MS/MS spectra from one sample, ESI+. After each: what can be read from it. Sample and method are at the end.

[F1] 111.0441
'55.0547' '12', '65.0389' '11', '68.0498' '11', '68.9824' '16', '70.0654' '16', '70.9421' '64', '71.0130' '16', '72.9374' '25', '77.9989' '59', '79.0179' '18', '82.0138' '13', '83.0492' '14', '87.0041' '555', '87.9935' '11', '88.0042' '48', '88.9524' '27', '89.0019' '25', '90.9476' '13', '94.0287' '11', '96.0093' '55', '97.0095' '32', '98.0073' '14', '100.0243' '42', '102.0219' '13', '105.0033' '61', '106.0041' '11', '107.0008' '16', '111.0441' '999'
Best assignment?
C6H7O2+; most likely C6H6O2 as [M+H]+. No structure assigned. RT = 0.7 min

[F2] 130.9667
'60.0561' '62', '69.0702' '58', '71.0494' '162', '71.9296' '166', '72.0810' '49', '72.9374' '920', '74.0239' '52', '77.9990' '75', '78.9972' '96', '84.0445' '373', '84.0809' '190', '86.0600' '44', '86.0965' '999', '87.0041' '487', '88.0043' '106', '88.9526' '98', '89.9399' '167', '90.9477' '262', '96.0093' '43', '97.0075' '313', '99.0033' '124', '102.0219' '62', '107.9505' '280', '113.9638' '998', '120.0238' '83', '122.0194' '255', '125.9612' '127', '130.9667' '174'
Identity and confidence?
Reads as iron adduct ion (FeC2H5NO2+). RT = 0.7 min

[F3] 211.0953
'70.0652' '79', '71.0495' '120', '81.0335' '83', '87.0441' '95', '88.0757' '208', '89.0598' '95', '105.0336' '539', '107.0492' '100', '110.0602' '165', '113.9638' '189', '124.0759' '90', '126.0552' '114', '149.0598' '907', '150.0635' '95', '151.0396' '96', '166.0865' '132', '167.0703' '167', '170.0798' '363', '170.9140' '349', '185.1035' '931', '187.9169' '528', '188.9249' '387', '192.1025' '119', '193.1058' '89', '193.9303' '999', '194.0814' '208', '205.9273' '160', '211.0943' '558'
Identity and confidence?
Fragments with one fitting formula: 166.0865 C9H12NO2+, 107.0492 C7H7O+, 89.0598 C4H9O2+, 88.0757 C4H10NO+, 87.0441 C4H7O2+, 81.0335 C5H5O+, 71.0495 C4H7O+, 70.0652 C4H8N+. RT = 0.7 min

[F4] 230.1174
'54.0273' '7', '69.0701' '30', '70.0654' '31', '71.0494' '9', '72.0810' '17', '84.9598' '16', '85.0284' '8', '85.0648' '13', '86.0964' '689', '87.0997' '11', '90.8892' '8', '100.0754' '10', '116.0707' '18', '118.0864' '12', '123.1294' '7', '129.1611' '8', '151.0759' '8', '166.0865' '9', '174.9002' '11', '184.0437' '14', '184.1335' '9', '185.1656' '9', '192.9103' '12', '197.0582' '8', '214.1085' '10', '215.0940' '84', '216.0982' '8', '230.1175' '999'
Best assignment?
Composition C14H16NO2+; not identified further. RT = 0.7 min

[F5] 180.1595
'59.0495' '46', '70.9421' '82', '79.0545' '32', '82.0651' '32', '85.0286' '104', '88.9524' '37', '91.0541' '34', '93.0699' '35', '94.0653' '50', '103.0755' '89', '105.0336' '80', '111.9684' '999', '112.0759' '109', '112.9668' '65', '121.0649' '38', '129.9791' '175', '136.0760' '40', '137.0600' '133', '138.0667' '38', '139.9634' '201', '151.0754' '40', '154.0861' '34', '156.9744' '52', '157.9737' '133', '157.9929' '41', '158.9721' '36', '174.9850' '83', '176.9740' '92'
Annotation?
Likely inorganic or metal-containing ion. A better scan would help confirm this. RT = 0.7 min

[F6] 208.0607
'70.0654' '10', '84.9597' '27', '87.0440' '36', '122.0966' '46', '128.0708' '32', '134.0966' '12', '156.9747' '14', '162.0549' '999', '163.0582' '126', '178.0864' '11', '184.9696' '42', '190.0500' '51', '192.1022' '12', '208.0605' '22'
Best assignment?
C10H10NO4+; most likely C10H9NO4 as [M+H]+. No structure assigned. RT = 0.7 min.
Assigned peaks: 162.0549 C9H8NO2+ loss of CH2O2 | 190.0500 C10H8NO3+ loss of H2O | 208.0605 C10H10NO4+ (precursor)

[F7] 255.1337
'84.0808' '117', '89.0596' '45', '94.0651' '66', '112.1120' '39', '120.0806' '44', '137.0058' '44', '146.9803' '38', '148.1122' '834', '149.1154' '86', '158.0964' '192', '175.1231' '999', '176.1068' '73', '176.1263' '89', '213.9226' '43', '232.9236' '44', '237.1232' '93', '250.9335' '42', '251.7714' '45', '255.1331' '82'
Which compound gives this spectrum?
[M+H]+ of C12H18N2O4; best candidate, uncertain: pyrraline, NC(CCCCn1c(C=O)ccc1CO)C(=O)O. RT = 0.7 min.
Candidates for C12H18N2O4 [M+H]+, with the chance of each: pyrraline, NC(CCCCn1c(C=O)ccc1CO)C(=O)O: 0.68 | NC(CCCCc1cc(CO)[nH]c1C=O)C(=O)O: 0.04 | other: 0.28
Assigned peaks: 84.0808 C5H10N+ | 89.0596 C4H9O2+ | 94.0651 C6H8N+ | 120.0806 C8H10N+ | 148.1122 C10H14N+ | 158.0964 C11H12N+ loss of CH7NO4 | 175.1231 C11H15N2+ loss of CH4O4 | 176.1068 C11H14NO+ loss of CH5NO3 | 237.1232 C12H17N2O3+ loss of H2O | 255.1331 C12H19N2O4+ (precursor)

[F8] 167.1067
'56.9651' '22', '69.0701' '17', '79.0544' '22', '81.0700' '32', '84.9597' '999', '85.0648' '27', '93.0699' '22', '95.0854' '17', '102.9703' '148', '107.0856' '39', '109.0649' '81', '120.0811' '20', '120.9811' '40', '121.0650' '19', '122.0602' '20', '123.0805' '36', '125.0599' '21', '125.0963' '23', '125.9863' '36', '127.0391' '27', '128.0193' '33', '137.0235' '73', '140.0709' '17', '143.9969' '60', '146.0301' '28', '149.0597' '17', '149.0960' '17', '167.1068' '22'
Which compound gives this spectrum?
C10H15O2+; most likely C10H14O2 as [M+H]+. No structure assigned. Much of the strong signal is not assigned to this ion. RT = 0.8 min

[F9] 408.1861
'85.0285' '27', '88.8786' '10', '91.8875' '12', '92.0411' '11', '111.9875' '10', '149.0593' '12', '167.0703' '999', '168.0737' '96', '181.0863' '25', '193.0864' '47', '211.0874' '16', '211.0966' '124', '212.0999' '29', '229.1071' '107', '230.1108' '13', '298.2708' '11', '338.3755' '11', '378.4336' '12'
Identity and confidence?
[M+NH4]+ of C17H26O10; a weak lead is COc1cc(CC(O)CO)cc(OC)c1OC1OC(CO)C(O)C(O)C1O or something close to it. RT = 0.8 min.
Candidates for C17H26O10 [M+NH4]+, with the chance of each: COc1cc(CC(O)CO)cc(OC)c1OC1OC(CO)C(O)C(O)C1O: 0.53 | Todatriol glucoside, COc1cc(CC(O)COC2OC(CO)C(O)C(O)C2O)cc(O)c1OC: 0.10 | COc1cc(CC(O)COC2OC(CO)C(O)C(O)C2O)cc(OC)c1O: 0.06 | other: 0.31
Assigned peaks: 167.0703 C9H11O3+ | 193.0864 C11H13O3+ | 211.0966 C11H15O4+ | 229.1071 C11H17O5+

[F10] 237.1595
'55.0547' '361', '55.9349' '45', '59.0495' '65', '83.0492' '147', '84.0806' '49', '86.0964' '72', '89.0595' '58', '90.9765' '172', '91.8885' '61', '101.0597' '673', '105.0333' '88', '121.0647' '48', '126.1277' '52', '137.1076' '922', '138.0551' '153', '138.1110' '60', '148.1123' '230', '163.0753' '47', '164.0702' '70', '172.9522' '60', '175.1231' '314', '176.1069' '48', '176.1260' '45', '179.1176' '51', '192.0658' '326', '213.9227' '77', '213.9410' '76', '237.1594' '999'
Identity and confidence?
Tentative composition C13H21N2O2+. RT = 0.8 min.
Assigned peaks: 55.0547 C4H7+ | 59.0495 C3H7O+ | 83.0492 C5H7O+ | 84.0806 C5H10N+ | 86.0964 C5H12N+ | 101.0597 C5H9O2+ | 105.0333 C7H5O+ | 121.0647 C8H9O+ | 126.1277 C8H16N+ | 137.1076 C8H13N2+ | 138.0551 C7H8NO2+ loss of C6H13N | 148.1123 C10H14N+ loss of C3H7NO2 | 163.0753 C10H11O2+ loss of C3H10N2 | 164.0702 C9H10NO2+ loss of C4H11N | 175.1231 C11H15N2+ loss of C2H6O2 | 176.1069 C11H14NO+ loss of C2H7NO | 179.1176 C10H15N2O+ loss of C3H6O | 237.1594 C13H21N2O2+ (precursor)

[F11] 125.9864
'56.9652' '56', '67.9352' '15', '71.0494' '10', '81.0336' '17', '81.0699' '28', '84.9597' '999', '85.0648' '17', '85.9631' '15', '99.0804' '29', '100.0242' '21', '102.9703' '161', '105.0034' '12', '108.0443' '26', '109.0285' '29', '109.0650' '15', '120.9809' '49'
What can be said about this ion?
Reads as calcium adduct ion (CaC3H4NO2+). RT = 0.8 min

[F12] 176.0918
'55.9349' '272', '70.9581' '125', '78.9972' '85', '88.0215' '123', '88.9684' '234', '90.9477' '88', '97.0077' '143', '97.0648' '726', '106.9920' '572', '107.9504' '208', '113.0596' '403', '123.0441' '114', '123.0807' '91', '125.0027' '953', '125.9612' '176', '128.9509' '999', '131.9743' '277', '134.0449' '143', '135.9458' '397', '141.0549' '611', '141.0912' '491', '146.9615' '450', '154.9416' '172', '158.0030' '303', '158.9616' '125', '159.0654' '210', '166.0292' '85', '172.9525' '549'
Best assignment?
Composition C7H14NO4+; not identified further. Much of the strong signal is not assigned to this ion. RT = 0.8 min

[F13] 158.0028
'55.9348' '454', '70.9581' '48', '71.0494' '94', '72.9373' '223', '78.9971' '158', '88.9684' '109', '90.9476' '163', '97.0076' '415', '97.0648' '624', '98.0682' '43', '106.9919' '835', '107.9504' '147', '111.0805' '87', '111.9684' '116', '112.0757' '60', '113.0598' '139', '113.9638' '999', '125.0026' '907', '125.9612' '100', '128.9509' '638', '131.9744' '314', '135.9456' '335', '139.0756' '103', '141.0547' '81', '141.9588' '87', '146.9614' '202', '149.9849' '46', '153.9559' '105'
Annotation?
Reads as iron adduct ion (FeC5H10O2+). RT = 0.8 min

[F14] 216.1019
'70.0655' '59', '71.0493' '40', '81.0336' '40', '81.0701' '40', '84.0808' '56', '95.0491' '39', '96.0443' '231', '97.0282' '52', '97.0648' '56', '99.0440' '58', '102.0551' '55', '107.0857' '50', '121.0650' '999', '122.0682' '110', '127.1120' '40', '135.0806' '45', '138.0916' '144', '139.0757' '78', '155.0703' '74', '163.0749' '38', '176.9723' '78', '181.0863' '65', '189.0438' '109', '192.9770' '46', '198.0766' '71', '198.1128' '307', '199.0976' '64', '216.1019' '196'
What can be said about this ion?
Tentative composition C13H14NO2+. RT = 0.8 min.
Assigned peaks: 70.0655 C4H8N+ | 71.0493 C4H7O+ | 81.0701 C6H9+ | 84.0808 C5H10N+ | 96.0443 C5H6NO+ | 97.0282 C5H5O2+ | 97.0648 C6H9O+ | 99.0440 C5H7O2+ | 102.0551 C4H8NO2+ | 107.0857 C8H11+ | 121.0650 C8H9O+ loss of C5H5NO | 135.0806 C9H11O+ loss of C4H3NO | 139.0757 C8H11O2+ loss of C5H3N | 216.1019 C13H14NO2+ (precursor)

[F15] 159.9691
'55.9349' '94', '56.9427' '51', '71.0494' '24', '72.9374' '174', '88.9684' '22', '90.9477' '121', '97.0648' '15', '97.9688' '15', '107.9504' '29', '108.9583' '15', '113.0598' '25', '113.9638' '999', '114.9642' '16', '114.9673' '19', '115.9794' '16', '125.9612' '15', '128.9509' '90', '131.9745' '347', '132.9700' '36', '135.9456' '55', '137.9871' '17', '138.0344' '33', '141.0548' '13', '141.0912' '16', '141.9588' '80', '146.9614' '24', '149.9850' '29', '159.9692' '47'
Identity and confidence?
Likely inorganic or metal-containing ion. RT = 0.8 min

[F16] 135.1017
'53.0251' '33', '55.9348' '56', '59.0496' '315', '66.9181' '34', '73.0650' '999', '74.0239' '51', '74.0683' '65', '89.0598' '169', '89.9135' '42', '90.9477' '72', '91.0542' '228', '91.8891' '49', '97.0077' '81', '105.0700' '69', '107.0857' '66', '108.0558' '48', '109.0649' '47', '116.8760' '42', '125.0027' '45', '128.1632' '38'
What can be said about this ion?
C6H15O3+; most likely C6H14O3 as [M+H]+. No structure assigned. Class: Organooxygen compounds. A better scan would help confirm this. RT = 0.8 min.
Assigned peaks: 59.0496 C3H7O+ loss of C3H8O2 | 73.0650 C4H9O+ loss of C2H6O2 | 89.0598 C4H9O2+ loss of C2H6O

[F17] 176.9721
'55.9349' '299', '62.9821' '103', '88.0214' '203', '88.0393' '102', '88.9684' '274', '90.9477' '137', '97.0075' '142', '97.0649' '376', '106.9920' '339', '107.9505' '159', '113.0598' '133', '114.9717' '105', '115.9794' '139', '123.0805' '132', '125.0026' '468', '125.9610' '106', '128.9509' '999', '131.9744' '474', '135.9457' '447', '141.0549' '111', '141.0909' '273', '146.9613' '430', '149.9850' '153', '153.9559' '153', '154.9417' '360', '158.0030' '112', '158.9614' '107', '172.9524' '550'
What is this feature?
Likely inorganic or metal-containing ion. RT = 0.8 min

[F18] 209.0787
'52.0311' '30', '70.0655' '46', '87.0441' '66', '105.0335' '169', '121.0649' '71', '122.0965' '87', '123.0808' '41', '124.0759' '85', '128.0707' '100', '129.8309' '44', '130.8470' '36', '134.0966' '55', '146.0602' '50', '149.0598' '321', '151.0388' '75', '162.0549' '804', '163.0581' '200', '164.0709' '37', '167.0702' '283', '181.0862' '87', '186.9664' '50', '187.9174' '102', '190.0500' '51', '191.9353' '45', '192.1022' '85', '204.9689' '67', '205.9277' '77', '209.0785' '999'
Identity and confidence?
Tentative composition C9H14NaO4+. Another ion of the same compound would help confirm this. RT = 0.8 min

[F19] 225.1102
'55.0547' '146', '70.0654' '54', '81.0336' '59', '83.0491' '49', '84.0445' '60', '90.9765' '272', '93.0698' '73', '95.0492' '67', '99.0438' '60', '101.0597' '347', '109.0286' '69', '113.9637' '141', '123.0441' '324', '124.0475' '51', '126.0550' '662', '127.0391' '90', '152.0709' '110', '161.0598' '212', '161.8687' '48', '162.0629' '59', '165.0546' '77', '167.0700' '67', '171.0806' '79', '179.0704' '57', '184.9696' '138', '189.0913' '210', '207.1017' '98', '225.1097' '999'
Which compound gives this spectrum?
Tentative composition C10H18NaO4+. A better scan would help confirm this. RT = 0.8 min

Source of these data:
Sample origin: Homo sapiens
Mass spectrometer: Q Exactive
Clinical group: schizophrenia
Material: stool
Method: positive mode, Q Exactive
Dataset: Schizophrenia and aging study
